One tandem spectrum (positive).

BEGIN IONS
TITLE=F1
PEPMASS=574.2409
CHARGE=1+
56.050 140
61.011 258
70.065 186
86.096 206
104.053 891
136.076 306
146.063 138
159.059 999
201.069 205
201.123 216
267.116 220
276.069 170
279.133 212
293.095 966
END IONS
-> Low-mass fragments fit 136.076 C8H10NO+, 86.096 C5H12N+, 70.065 C4H8N+, 56.050 C3H6N+. Commonly read as 136.076 (tyrosine immonium), 86.096 (leucine or isoleucine immonium), 70.065 (proline immonium), though other structures fit. No formula scored well. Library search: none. RT = 170 s

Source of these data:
Sample origin: Panthera pardus
Acquired on: Q Exactive
Sample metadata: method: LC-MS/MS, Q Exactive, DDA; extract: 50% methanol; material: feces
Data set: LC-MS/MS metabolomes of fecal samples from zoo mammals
Tags: Feces
